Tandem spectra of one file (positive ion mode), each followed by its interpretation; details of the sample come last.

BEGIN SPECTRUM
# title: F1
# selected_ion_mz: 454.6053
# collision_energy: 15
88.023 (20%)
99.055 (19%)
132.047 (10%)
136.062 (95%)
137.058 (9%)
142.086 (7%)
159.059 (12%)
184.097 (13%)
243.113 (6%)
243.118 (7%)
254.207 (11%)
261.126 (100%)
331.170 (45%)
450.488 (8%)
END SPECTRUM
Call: Reads as multiply charged ion. This ion alone may not settle the call. (p = 0.90). Observed at 6.7 min.

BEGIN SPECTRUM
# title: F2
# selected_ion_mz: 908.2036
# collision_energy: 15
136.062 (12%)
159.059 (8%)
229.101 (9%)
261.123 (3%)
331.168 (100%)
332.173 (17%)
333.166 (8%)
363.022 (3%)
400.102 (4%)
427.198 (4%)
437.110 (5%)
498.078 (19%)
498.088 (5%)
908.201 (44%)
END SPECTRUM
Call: [M+H]+ of C29H48N7O18P3S; a weak lead is CC(C(=O)SCCNC(=O)CCNC(=O)C(O)C(C)(C)COP(=O)(O)OP(=O)(O)OCC1OC(n2cnc3c(N)ncnc32)C(O)C1OP(=O)(O)O)C(=O)C(C)(C)C or something close to it. Class: Fatty Acyls. (p = 0.52). Observed at 6.7 min.
Peak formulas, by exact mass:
  159.059 = C6H11N2OS+
  908.201 = precursor

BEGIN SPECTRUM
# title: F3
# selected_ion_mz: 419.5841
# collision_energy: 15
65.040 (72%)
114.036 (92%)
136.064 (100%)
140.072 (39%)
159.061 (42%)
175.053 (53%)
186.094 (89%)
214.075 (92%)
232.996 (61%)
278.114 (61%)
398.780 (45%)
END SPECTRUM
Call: Reads as multiply charged ion. This ion alone may not settle the call. (p = 0.90). Observed at 6.7 min.

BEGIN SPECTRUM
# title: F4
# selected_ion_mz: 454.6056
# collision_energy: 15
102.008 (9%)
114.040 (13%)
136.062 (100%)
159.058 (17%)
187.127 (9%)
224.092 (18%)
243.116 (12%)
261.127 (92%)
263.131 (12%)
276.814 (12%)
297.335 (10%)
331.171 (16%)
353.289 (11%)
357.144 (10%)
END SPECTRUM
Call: Reads as multiply charged ion. This ion alone may not settle the call. (p = 0.90). Observed at 6.7 min.

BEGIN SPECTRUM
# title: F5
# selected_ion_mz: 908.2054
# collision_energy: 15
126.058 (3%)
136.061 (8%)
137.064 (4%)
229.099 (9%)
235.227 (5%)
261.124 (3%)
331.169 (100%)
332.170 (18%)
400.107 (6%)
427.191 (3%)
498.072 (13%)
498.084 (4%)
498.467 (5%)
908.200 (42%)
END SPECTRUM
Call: [M+H]+ of C29H48N7O18P3S; a weak lead is CC(C(=O)SCCNC(=O)CCNC(=O)C(O)C(C)(C)COP(=O)(O)OP(=O)(O)OCC1OC(n2cnc3c(N)ncnc32)C(O)C1OP(=O)(O)O)C(=O)C(C)(C)C or something close to it. Class: Fatty Acyls. (p = 0.52). Observed at 6.7 min.

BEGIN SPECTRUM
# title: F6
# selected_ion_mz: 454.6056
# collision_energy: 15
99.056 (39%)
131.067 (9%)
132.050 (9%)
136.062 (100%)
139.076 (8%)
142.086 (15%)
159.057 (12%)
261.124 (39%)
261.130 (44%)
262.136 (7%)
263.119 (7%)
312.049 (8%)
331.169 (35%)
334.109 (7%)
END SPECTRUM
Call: Reads as multiply charged ion. This ion alone may not settle the call. (p = 0.90). Observed at 6.7 min.

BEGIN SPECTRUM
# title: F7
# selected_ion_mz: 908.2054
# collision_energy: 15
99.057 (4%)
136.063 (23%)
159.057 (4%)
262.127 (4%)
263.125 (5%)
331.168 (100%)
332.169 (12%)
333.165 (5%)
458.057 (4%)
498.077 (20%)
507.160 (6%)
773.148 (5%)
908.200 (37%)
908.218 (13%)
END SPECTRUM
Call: [M+H]+ of C29H48N7O18P3S; a weak lead is CC(C(=O)SCCNC(=O)CCNC(=O)C(O)C(C)(C)COP(=O)(O)OP(=O)(O)OCC1OC(n2cnc3c(N)ncnc32)C(O)C1OP(=O)(O)O)C(=O)C(C)(C)C or something close to it. (p = 0.52). Observed at 6.7 min.
Peak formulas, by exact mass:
  99.057 = C4H7N2O+
  908.200 = precursor

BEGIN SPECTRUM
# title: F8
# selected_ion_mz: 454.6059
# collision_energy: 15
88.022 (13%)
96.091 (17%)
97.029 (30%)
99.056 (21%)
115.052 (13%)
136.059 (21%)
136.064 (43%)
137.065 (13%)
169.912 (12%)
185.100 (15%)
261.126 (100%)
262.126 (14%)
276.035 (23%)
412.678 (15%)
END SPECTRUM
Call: Reads as multiply charged ion. This ion alone may not settle the call. (p = 0.90). Observed at 6.7 min.

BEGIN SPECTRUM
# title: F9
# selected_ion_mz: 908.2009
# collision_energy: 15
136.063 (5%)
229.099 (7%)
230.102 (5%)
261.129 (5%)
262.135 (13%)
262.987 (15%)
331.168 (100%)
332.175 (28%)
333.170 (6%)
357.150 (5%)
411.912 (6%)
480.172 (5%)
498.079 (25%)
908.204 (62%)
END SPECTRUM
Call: [M+H]+ of C29H48N7O18P3S; a weak lead is CC(C(=O)SCCNC(=O)CCNC(=O)C(O)C(C)(C)COP(=O)(O)OP(=O)(O)OCC1OC(n2cnc3c(N)ncnc32)C(O)C1OP(=O)(O)O)C(=O)C(C)(C)C or something close to it. Class: Fatty Acyls. (p = 0.52). Observed at 6.7 min.

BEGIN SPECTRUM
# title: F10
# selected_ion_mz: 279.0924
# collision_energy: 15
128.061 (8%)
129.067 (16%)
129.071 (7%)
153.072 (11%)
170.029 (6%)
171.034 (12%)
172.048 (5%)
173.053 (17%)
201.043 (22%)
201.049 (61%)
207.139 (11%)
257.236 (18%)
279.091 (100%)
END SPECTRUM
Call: The ion is C18H16OP+. Observed at 6.7 min.

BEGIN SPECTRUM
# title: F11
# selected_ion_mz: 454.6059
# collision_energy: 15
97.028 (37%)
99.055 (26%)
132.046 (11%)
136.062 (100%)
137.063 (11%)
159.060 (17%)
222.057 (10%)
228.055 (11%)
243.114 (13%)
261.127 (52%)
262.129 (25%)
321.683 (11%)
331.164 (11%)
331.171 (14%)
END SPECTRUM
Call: Reads as multiply charged ion. This ion alone may not settle the call. (p = 0.90). Observed at 6.7 min.

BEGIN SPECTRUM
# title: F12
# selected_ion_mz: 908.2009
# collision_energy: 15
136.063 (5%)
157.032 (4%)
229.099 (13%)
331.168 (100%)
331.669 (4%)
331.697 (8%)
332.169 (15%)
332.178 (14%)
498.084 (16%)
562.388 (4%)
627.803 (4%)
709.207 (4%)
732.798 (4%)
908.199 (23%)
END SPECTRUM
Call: C29H49N7O18P3S+; most likely C29H48N7O18P3S as [M+H]+. No structure assigned. Class: Fatty Acyls. (p = 0.75). Observed at 6.7 min.

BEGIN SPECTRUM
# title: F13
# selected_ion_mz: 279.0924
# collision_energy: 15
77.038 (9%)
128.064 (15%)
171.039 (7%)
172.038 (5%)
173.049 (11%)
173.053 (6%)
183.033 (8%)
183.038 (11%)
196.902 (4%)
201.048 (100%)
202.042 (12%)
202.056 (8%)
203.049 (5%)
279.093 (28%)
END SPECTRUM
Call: Tentatively Triphenylphosphine oxide, O=P(c1ccccc1)(c1ccccc1)c1ccccc1 (C18H15OP, [M+H]+). Observed at 6.7 min.

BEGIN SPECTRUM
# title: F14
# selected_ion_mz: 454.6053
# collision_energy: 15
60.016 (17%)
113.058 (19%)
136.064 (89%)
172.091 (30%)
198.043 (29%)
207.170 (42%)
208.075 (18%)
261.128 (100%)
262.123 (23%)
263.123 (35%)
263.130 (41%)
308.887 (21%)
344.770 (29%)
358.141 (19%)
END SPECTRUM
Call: Reads as multiply charged ion. This ion alone may not settle the call. (p = 0.90). Observed at 6.7 min.

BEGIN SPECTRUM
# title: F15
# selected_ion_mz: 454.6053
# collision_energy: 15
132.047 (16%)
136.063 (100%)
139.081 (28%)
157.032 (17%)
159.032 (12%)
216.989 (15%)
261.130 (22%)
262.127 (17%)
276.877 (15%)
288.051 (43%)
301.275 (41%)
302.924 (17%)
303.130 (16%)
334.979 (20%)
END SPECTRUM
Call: Reads as multiply charged ion. This ion alone may not settle the call. (p = 0.90). Observed at 6.7 min.

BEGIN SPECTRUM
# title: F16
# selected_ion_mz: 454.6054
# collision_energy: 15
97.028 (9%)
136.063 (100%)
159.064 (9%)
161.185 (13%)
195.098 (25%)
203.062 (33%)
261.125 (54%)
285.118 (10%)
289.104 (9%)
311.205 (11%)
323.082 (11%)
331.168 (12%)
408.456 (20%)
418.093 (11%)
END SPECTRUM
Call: Reads as multiply charged ion. This ion alone may not settle the call. (p = 0.90). Observed at 6.7 min.

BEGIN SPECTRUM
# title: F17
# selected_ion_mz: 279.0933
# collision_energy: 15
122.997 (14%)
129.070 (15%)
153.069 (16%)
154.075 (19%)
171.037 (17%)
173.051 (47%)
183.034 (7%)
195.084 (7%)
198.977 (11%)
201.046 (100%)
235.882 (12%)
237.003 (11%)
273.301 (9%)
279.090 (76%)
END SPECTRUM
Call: Tentatively Triphenylphosphine oxide, O=P(c1ccccc1)(c1ccccc1)c1ccccc1 (C18H15OP, [M+H]+). Class: Benzene and substituted derivatives. (p = 0.68). Observed at 6.8 min.
Peak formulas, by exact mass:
  122.997 = C6H4OP+
  201.046 = C12H10OP+
  279.090 = precursor
Chance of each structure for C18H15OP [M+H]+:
  Triphenylphosphine oxide, O=P(c1ccccc1)(c1ccccc1)c1ccccc1 (68%)
  none of these (32%)

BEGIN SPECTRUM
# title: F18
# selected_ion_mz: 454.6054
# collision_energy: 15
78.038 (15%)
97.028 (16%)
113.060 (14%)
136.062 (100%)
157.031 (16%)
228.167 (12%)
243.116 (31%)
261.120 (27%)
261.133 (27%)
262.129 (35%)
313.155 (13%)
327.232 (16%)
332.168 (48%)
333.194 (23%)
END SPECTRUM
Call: Reads as multiply charged ion. This ion alone may not settle the call. (p = 0.90). Observed at 6.8 min.

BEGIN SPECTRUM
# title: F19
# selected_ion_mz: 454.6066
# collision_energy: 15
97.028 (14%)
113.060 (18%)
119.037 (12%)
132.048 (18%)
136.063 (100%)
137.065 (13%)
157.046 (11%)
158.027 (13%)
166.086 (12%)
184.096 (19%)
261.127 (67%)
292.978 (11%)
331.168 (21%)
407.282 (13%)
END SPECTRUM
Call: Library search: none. No formula scored well. Observed at 6.8 min.

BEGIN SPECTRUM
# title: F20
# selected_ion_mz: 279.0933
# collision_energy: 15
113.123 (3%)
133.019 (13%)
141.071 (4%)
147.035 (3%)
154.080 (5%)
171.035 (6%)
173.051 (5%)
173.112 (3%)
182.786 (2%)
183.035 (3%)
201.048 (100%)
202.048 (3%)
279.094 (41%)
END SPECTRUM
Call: The ion is C18H16OP+. This scan alone may not settle the call. Observed at 6.8 min.

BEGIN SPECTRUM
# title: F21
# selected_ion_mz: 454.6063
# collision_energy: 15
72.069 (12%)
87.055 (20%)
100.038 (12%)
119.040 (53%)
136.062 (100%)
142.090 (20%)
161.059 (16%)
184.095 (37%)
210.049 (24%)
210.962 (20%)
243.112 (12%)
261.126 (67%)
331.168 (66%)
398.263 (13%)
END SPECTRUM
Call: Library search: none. No formula scored well. Observed at 6.8 min.

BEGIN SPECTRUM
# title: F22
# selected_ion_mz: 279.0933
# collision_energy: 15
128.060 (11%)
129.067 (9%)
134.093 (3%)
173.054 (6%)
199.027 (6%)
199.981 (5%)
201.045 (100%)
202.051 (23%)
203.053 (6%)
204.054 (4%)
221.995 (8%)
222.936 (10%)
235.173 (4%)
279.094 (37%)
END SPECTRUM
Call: Tentatively Triphenylphosphine oxide, O=P(c1ccccc1)(c1ccccc1)c1ccccc1 (C18H15OP, [M+H]+). Class: Benzene and substituted derivatives. This scan alone may not settle the call. (p = 0.58). Observed at 6.8 min.
Peak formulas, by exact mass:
  201.045 = C12H10OP+
  279.094 = precursor
Chance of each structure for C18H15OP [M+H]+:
  Triphenylphosphine oxide, O=P(c1ccccc1)(c1ccccc1)c1ccccc1 (58%)
  none of these (42%)

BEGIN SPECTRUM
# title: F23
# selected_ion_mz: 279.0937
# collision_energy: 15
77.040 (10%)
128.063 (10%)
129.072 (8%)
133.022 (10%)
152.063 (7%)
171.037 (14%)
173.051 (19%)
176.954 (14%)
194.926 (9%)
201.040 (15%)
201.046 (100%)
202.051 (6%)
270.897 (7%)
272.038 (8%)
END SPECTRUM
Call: [M+H]+ of C18H15OP, probably Triphenylphosphine oxide, O=P(c1ccccc1)(c1ccccc1)c1ccccc1. Class: Benzene and substituted derivatives. (p = 0.84). Observed at 6.8 min.
Peak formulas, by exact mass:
  201.046 = C12H10OP+ from *P(=O)(c1ccccc1)c1ccccc1
Chance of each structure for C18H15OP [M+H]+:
  Triphenylphosphine oxide, O=P(c1ccccc1)(c1ccccc1)c1ccccc1 (84%)
  none of these (16%)

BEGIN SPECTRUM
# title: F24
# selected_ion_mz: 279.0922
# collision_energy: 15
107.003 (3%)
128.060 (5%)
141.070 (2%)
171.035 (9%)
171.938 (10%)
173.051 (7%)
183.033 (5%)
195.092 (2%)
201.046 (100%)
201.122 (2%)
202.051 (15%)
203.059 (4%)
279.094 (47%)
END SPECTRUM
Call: [M+H]+ of C18H15OP, probably Triphenylphosphine oxide, O=P(c1ccccc1)(c1ccccc1)c1ccccc1. Class: Benzene and substituted derivatives. (p = 0.71). Observed at 6.9 min.
Peak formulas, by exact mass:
  201.046 = C12H10OP+ from *P(=O)(c1ccccc1)c1ccccc1
  279.094 = precursor
Chance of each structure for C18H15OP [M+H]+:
  Triphenylphosphine oxide, O=P(c1ccccc1)(c1ccccc1)c1ccccc1 (71%)
  none of these (29%)

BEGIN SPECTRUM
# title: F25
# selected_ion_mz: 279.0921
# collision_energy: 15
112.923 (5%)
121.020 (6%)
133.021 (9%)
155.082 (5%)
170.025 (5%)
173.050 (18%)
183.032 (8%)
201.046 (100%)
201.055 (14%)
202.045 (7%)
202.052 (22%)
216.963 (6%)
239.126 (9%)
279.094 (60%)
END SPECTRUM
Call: Tentatively Triphenylphosphine oxide, O=P(c1ccccc1)(c1ccccc1)c1ccccc1 (C18H15OP, [M+H]+). Class: Benzene and substituted derivatives. (p = 0.67). Observed at 6.9 min.
Peak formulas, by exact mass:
  201.046 = C12H10OP+
  279.094 = precursor
Chance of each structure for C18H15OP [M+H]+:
  Triphenylphosphine oxide, O=P(c1ccccc1)(c1ccccc1)c1ccccc1 (67%)
  none of these (33%)

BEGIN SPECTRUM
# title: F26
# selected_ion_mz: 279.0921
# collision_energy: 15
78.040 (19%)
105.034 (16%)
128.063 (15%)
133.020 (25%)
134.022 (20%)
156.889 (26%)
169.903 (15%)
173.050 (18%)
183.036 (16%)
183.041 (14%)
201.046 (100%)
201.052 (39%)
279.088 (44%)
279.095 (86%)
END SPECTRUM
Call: Triphenylphosphine oxide, O=P(c1ccccc1)(c1ccccc1)c1ccccc1; C18H15OP, [M+H]+. No standard was run. Observed at 6.9 min.

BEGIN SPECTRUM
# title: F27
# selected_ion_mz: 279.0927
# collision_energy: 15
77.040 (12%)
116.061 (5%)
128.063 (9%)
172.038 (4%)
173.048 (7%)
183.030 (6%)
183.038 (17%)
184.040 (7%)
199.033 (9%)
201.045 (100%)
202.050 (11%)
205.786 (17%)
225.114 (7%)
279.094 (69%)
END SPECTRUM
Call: [M+H]+ of C18H15OP, probably Triphenylphosphine oxide, O=P(c1ccccc1)(c1ccccc1)c1ccccc1. (p = 0.84). Observed at 6.9 min.
Peak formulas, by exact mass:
  201.045 = C12H10OP+ from *P(=O)(c1ccccc1)c1ccccc1
  279.094 = precursor
Chance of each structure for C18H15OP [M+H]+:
  Triphenylphosphine oxide, O=P(c1ccccc1)(c1ccccc1)c1ccccc1 (84%)
  none of these (16%)

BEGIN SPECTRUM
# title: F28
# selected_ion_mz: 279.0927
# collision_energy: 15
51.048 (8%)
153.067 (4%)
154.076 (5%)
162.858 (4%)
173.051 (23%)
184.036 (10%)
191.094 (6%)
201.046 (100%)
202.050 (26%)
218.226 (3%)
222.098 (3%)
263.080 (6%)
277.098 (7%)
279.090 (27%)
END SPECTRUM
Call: C18H16OP+; most likely C18H15OP as [M+H]+. No structure assigned. Class: Benzene and substituted derivatives. This scan alone may not settle the call. (p = 0.93). Observed at 6.9 min.
Peak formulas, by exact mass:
  201.046 = C12H10OP+
  279.090 = precursor
Chance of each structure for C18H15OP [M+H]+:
  Triphenylphosphine oxide, O=P(c1ccccc1)(c1ccccc1)c1ccccc1 (10%)
  none of these (90%)

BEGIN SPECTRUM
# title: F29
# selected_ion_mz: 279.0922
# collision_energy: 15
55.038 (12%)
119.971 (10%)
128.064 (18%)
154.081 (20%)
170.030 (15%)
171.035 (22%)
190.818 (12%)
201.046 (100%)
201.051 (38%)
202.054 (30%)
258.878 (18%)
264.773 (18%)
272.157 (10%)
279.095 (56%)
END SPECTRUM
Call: Tentatively Triphenylphosphine oxide, O=P(c1ccccc1)(c1ccccc1)c1ccccc1 (C18H15OP, [M+H]+). Observed at 7.0 min.

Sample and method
Mass spectrometer: Waters SYNAPT G2-S
